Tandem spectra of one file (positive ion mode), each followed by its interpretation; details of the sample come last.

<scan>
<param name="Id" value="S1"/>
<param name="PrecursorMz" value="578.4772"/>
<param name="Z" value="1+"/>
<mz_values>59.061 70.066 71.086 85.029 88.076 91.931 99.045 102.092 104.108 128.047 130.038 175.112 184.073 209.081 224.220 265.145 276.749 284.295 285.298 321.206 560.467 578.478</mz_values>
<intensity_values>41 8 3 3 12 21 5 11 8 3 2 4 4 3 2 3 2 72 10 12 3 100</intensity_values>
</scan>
Fragments with one fitting formula: 104.108 C5H14NO+, 88.076 C4H10NO+, 70.066 C4H8N+, 59.061 C2H7N2+. Elutes at 321 s.

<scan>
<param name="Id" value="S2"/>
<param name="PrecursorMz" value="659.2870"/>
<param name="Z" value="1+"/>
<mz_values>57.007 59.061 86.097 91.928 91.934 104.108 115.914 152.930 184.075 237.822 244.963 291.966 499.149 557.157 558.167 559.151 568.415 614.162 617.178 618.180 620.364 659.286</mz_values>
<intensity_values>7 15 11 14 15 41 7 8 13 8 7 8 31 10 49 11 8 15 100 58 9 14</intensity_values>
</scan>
Fragments with one fitting formula: 104.108 C5H14NO+, 86.097 C5H12N+, 59.061 C2H7N2+. Commonly read as 104.108 (choline), though other structures fit. Elutes at 321 s.

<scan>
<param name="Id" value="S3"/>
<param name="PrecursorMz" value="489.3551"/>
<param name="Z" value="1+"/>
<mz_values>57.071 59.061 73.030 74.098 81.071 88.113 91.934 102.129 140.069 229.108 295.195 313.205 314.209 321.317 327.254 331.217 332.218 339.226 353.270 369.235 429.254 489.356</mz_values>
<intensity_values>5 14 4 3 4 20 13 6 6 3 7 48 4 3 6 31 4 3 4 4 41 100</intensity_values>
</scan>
Ion formula probably C28H50NaO5+. This ion alone may not settle the call. Elutes at 321 s.

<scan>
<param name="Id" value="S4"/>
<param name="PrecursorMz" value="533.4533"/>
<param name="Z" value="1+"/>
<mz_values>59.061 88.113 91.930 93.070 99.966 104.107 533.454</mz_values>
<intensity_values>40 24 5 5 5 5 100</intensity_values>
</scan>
The ion is C32H62NaO4+. This ion alone may not settle the call. Elutes at 321 s.

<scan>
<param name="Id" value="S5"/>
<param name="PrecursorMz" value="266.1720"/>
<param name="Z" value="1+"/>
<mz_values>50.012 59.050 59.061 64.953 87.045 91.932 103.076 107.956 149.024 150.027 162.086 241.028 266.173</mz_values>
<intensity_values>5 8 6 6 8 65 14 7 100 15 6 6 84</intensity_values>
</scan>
The ion is C13H25NNaO3+. This ion alone may not settle the call. Much of the strong signal is not assigned to this ion. Elutes at 322 s.

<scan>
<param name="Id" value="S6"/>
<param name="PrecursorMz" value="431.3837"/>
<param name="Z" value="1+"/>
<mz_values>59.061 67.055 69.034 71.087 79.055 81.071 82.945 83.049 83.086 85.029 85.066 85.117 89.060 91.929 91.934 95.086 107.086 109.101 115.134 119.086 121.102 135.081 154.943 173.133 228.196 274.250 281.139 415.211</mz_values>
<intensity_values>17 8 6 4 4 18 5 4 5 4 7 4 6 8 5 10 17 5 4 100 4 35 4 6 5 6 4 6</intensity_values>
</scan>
Fragments with one fitting formula: 119.086 C9H11+, 109.101 C8H13+, 107.086 C8H11+, 95.086 C7H11+, 89.060 C4H9O2+, 81.071 C6H9+, 67.055 C5H7+, 59.061 C2H7N2+. Candidate ion formulas, none certain: C24H51N2O4+ (score 0.39, explains 82%). Elutes at 322 s.

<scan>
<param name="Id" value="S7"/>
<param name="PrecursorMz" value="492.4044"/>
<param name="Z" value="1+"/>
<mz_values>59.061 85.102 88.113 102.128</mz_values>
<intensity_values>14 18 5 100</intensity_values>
<assignment>"" "C6H13+" "" ""</assignment>
</scan>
Ion formula probably C30H54NO4+. Confidence 0.81. Elutes at 323 s.

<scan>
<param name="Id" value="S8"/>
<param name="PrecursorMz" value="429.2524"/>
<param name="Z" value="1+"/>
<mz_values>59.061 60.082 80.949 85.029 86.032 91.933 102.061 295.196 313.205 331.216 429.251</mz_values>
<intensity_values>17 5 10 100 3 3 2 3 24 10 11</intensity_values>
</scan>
Fragments with one fitting formula: 85.029 C4H5O2+, 59.061 C2H7N2+. Commonly read as 85.029 (the acylcarnitine marker), though other structures fit. Candidate ion formulas, none certain: C28H33N2O2+ (score 0.16, explains 68%). Elutes at 323 s.

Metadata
Organism or sample type: Homo sapiens
Instrument: Q-Exactive
Preparation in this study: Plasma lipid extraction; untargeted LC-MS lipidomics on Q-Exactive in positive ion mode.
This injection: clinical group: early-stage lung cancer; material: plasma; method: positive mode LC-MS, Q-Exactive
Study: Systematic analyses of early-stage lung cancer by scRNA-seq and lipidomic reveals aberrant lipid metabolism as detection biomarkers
